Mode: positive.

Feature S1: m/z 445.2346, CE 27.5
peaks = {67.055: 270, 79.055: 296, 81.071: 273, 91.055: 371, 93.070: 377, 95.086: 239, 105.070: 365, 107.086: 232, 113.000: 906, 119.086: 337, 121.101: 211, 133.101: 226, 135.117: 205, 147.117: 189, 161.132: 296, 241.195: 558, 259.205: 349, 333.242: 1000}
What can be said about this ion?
Likely formula C22H37O7P ([M+H]+, ion C22H38O7P+).
Peaks: m/z 241.195 C18H25+; m/z 161.132 C12H17+; m/z 147.117 C11H15+; m/z 135.117 C10H15+; m/z 133.101 C10H13+; m/z 121.101 C9H13+; m/z 119.086 C9H11+; m/z 113.000 CH6O4P+; m/z 107.086 C8H11+; m/z 105.070 C8H9+; m/z 95.086 C7H11+; m/z 93.070 C7H9+; m/z 91.055 C7H7+; m/z 81.071 C6H9+; m/z 79.055 C6H7+; m/z 67.055 C5H7+
Chance of each structure for C22H37O7P [M+H]+: CCC=CCC=CCC=CCC=CCCCCC(=O)OCC(O)COP(=O)(O)OC (in silico) (8%); CCC=CCC=CCC=CCC=CCCCCC(=O)OC(CO)COP(=O)(O)OC (in silico) (3%); other (89%)

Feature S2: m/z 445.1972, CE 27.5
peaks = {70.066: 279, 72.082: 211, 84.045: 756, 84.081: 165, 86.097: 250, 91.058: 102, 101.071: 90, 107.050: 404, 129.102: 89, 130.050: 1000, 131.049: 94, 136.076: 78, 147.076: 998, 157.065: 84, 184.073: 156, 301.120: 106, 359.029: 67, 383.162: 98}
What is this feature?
Likely formula C23H28N2O7 ([M+H]+, ion C23H29N2O7+).
Peaks: m/z 383.162 C21H23N2O5+ (C2H6O2 lost); m/z 301.120 C16H17N2O4+ (C7H12O3 lost); m/z 184.073 C9H12O4+•; m/z 157.065 C11H9O+; m/z 147.076 C5H11N2O3+; m/z 136.076 C8H10NO+; m/z 131.049 C9H7O+; m/z 130.050 C5H8NO3+; m/z 129.102 C6H13N2O+; m/z 107.050 C7H7O+; m/z 101.071 C4H9N2O+; m/z 86.097 C5H12N+; m/z 84.081 C5H10N+; m/z 84.045 C4H6NO+; m/z 72.082 C4H10N+; m/z 70.066 C4H8N+

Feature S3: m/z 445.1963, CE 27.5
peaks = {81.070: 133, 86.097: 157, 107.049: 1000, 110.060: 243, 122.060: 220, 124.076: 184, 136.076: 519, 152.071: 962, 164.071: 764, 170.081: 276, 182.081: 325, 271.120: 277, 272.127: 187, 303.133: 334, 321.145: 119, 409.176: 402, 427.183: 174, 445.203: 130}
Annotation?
Best ion formula, uncertain: C23H29N2O7+.
Peaks: m/z 445.203 C23H29N2O7+ (precursor); m/z 321.145 C16H21N2O5+ (C7H8O2 lost); m/z 272.127 C13H20O6+•; m/z 271.120 C16H17NO3+•; m/z 182.081 C9H12NO3+; m/z 170.081 C8H12NO3+; m/z 164.071 C9H10NO2+; m/z 152.071 C8H10NO2+; m/z 136.076 C8H10NO+; m/z 124.076 C7H10NO+; m/z 122.060 C7H8NO+; m/z 110.060 C6H8NO+; m/z 107.049 C7H7O+; m/z 86.097 C5H12N+; m/z 81.070 C6H9+

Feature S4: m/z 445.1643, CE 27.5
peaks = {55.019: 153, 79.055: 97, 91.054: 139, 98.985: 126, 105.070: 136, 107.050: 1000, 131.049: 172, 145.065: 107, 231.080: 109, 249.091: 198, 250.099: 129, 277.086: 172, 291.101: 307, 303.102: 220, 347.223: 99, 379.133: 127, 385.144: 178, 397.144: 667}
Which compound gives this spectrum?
Best ion formula, uncertain: C27H25O6+.
Peaks: m/z 397.144 C26H21O4+ (CH4O2 lost); m/z 385.144 C25H21O4+ (C2H4O2 lost); m/z 379.133 C26H19O3+ (CH6O3 lost); m/z 303.102 C20H15O3+ (C7H10O3 lost); m/z 277.086 C18H13O3+ (C9H12O3 lost); m/z 250.099 C17H14O2+•; m/z 249.091 C17H13O2+ (C10H12O4 lost); m/z 231.080 C17H11O+; m/z 145.065 C10H9O+; m/z 131.049 C9H7O+; m/z 107.050 C7H7O+; m/z 105.070 C8H9+; m/z 91.054 C7H7+; m/z 79.055 C6H7+; m/z 55.019 C3H3O+

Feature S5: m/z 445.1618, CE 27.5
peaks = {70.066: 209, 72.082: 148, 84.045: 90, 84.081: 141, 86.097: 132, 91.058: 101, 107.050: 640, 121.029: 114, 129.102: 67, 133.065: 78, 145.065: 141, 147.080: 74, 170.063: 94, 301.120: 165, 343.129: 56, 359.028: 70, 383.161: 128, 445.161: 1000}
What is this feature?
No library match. No confident formula. Fragments with one fitting formula: 129.102 C6H13N2O+, 107.050 C7H7O+, 86.097 C5H12N+, 84.081 C5H10N+, 84.045 C4H6NO+. Often a marker: 86.097 (leucine or isoleucine immonium), 84.081 (lysine or pipecolate immonium); isomers are possible.

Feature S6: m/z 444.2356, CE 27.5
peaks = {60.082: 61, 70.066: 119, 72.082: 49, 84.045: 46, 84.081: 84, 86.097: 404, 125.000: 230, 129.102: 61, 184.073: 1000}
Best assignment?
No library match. No confident formula. Fragments with one fitting formula: 129.102 C6H13N2O+, 86.097 C5H12N+, 84.081 C5H10N+.

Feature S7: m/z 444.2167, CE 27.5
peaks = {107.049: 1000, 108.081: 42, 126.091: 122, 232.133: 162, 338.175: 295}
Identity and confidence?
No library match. Candidate ion formulas, none certain: C20H34N3O6S+ (score 0.09, explains 94%). Fragments with one fitting formula: 126.091 C7H12NO+, 107.049 C7H7O+.

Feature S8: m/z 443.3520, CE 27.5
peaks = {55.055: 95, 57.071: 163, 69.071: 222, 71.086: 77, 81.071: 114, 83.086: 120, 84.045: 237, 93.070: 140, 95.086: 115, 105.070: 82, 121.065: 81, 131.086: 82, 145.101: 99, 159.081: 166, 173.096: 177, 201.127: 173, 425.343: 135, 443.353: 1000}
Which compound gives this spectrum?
Composition C29H47O3+; not identified further.
Peaks: m/z 443.353 C29H47O3+ (precursor); m/z 425.343 C29H45O2+ (H2O lost); m/z 201.127 C14H17O+; m/z 173.096 C12H13O+; m/z 159.081 C11H11O+; m/z 145.101 C11H13+; m/z 131.086 C10H11+; m/z 121.065 C8H9O+; m/z 105.070 C8H9+; m/z 95.086 C7H11+; m/z 93.070 C7H9+; m/z 83.086 C6H11+; m/z 81.071 C6H9+; m/z 71.086 C5H11+; m/z 69.071 C5H9+; m/z 57.071 C4H9+; m/z 55.055 C4H7+

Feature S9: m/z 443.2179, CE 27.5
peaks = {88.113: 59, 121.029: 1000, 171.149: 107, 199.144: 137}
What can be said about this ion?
Best ion formula, uncertain: C24H31N2O6+. The call may need more than this one scan.
Peaks: m/z 199.144 C10H19N2O2+; m/z 171.149 C9H19N2O+; m/z 121.029 C7H5O2+; m/z 88.113 C5H14N+

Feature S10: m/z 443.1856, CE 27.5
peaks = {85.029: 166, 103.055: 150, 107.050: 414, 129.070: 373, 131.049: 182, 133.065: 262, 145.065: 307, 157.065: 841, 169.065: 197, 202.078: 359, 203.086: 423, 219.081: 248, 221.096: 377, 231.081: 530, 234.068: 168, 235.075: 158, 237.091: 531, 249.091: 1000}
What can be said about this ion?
Probably not a sample metabolite as such: calcium adduct ion, CaC16H37NO8S+.

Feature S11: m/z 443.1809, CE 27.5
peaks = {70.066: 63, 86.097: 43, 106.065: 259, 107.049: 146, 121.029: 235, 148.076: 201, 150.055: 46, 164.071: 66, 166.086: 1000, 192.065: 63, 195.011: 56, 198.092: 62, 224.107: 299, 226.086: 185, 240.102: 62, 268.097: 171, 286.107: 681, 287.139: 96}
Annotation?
Best ion formula, uncertain: C23H27N2O7+.
Peaks: m/z 287.139 C16H19N2O3+ (C7H8O4 lost); m/z 268.097 C16H14NO3+ (C7H13NO4 lost); m/z 240.102 C15H14NO2+; m/z 226.086 C14H12NO2+; m/z 224.107 C15H14NO+; m/z 198.092 C13H12NO+; m/z 192.065 C10H10NO3+; m/z 166.086 C9H12NO2+; m/z 164.071 C9H10NO2+; m/z 150.055 C8H8NO2+; m/z 148.076 C9H10NO+; m/z 121.029 C7H5O2+; m/z 107.049 C7H7O+; m/z 106.065 C7H8N+; m/z 86.097 C5H12N+; m/z 70.066 C4H8N+

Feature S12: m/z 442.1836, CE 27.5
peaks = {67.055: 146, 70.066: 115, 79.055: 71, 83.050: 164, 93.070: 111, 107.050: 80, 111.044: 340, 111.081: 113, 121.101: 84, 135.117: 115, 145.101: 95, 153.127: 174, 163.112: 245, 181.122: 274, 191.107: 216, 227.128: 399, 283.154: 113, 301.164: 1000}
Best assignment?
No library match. No confident formula. Mass differences fit C2H8NO4P to 301.164. Fragments with one fitting formula: 163.112 C11H15O+, 153.127 C10H17O+, 145.101 C11H13+, 135.117 C10H15+, 121.101 C9H13+, 111.081 C7H11O+, 111.044 C6H7O2+, 107.050 C7H7O+, 93.070 C7H9+, 83.050 C5H7O+.

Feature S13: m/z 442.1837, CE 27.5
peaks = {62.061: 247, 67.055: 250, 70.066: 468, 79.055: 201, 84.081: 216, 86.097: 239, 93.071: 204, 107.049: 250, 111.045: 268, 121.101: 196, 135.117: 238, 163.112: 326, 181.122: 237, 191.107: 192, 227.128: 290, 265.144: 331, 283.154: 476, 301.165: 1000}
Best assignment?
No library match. No confident formula. Mass differences fit C2H8NO4P to 301.165. Fragments with one fitting formula: 163.112 C11H15O+, 135.117 C10H15+, 121.101 C9H13+, 111.045 C6H7O2+, 107.049 C7H7O+, 93.071 C7H9+, 86.097 C5H12N+, 84.081 C5H10N+, 79.055 C6H7+. Often a marker: 84.081 (lysine or pipecolate immonium); isomers are possible.

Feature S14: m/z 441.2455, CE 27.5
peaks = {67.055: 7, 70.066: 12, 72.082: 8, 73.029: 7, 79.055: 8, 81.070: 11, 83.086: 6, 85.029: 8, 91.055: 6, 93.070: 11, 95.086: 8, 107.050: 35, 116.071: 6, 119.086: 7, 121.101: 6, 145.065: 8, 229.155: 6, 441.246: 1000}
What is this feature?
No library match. No confident formula. Fragments with one fitting formula: 145.065 C10H9O+, 121.101 C9H13+, 119.086 C9H11+, 116.071 C5H10NO2+, 107.050 C7H7O+, 95.086 C7H11+, 93.070 C7H9+, 91.055 C7H7+, 85.029 C4H5O2+, 83.086 C6H11+, 81.070 C6H9+, 79.055 C6H7+, 70.066 C4H8N+, 67.055 C5H7+. Often a marker: 91.055 (benzyl or tropylium), 70.066 (proline immonium); isomers are possible.

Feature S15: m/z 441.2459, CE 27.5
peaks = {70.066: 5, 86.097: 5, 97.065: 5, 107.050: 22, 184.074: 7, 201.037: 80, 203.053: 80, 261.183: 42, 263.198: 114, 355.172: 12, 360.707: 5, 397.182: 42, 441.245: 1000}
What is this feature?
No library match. No confident formula. Mass differences fit C6H12O6 to 261.183. Fragments with one fitting formula: 107.050 C7H7O+.

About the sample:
Species named by the depositors: Cucurbita moschata
Instrument: Q Exactive
Title: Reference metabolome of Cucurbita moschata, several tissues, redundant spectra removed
